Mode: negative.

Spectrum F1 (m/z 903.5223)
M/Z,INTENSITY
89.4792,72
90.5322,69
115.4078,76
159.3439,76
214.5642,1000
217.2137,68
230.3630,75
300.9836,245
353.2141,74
Ion formula probably C44H81NaO15P-. Another ion of the same compound would help confirm this. Some main peaks are unassigned, so the spectrum may be mixed. Observed at 9.9 min. CE 40.

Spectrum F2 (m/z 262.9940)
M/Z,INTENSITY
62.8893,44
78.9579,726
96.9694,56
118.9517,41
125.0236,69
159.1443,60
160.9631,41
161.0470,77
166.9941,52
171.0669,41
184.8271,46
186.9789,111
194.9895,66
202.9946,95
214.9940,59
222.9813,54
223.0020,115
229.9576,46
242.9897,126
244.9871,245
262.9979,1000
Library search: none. No confident formula. Observed at 10.2 min. CE 40.

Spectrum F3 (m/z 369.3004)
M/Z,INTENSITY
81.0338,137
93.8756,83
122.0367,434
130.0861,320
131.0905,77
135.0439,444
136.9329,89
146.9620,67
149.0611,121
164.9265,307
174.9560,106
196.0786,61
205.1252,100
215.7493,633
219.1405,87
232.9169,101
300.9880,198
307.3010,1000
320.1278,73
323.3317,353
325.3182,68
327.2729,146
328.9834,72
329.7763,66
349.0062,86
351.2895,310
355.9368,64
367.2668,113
Ion formula probably C22H41O4-. The spectrum may be mixed. Observed at 10.2 min. CE 40.

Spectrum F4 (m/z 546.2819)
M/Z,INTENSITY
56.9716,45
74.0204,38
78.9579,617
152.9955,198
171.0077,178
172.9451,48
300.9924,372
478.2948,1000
Ion formula probably C24H46NNaO9P-. Another ion of the same compound would help confirm this. Observed at 9.9 min. CE 40.

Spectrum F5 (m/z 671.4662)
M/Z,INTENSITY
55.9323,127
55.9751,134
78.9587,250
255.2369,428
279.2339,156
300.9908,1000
Ion formula probably C37H68O8P-. The spectrum may be mixed. Observed at 10.2 min. CE 40.

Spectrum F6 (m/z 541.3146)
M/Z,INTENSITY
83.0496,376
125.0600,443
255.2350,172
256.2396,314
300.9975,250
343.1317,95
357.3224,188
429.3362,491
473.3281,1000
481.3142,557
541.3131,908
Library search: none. No confident formula. Observed at 10.2 min. CE 40.

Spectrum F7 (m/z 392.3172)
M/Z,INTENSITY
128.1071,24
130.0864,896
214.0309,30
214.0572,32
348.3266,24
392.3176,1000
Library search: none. Ranked ion formulas (unconfirmed): C24H42NO3- (64% of fragment height). Top candidate: [M-H]- of C24H43NO3. Observed at 9.9 min. CE 40.

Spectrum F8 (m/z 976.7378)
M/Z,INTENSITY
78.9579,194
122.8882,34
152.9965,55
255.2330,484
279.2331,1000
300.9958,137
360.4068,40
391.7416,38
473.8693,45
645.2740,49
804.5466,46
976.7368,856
Ion formula probably C57H103NO9P-. Observed at 9.9 min. CE 40.

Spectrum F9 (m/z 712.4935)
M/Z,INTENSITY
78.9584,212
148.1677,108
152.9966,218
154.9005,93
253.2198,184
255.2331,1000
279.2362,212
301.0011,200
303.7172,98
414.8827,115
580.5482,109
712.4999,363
Ion formula probably C39H71NO8P-. A better scan would help confirm this. Observed at 10.0 min. CE 40.

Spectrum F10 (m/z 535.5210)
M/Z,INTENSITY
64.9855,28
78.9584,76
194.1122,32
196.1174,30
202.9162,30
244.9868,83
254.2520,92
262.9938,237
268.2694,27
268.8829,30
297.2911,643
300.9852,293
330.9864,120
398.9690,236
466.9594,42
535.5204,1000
Ion C34H67N2O2-, likely [M-H]- of C34H68N2O2; structure open. Observed at 10.1 min. CE 40.

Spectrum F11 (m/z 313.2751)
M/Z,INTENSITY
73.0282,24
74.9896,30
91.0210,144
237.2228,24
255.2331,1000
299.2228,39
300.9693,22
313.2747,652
The ion is C19H37O3-. A better scan would help confirm this. Observed at 9.8 min. CE 40.

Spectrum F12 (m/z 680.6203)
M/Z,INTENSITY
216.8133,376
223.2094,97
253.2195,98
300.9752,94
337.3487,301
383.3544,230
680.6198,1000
The ion is C42H82NO5-. Observed at 10.0 min. CE 40.

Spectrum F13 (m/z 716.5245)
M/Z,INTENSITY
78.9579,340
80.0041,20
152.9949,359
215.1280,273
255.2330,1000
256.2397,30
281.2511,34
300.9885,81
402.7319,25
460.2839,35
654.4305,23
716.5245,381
The ion is C39H75NO8P-. Observed at 10.2 min. CE 40.

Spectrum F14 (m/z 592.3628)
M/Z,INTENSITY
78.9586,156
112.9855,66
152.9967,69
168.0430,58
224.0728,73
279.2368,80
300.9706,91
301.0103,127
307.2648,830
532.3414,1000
The ion is C29H55NO9P-. A better scan would help confirm this. Observed at 10.1 min. CE 40.

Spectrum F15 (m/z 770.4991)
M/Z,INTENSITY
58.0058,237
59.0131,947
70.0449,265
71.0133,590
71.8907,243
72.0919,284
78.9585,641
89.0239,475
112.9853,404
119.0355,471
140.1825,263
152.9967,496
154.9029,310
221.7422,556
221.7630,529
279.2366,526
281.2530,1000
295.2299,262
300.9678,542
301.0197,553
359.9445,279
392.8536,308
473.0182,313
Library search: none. No confident formula. The spectrum may be mixed. Observed at 9.9 min. CE 40.

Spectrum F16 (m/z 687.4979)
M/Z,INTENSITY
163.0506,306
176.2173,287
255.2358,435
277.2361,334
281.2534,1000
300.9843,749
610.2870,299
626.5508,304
Ion C38H72O8P-, likely [M-H]- of C38H73O8P; structure open. Some main peaks are unassigned, so the spectrum may be mixed. The spectrum may be mixed. Observed at 10.2 min. CE 40.

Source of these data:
Species: Triticum aestivum
Instrument: Thermo Q Exactive HF-X Orbitrap
Material: grain
Strain: Zhoumai 22
Extract: 80% methanol
Method: negative polarity, C18
This injection: chromatography: Reversed phase; Thermo Hypersil GOLD C18 (100 x 2.1mm, 1.9um); cultivar: ZM22
Project: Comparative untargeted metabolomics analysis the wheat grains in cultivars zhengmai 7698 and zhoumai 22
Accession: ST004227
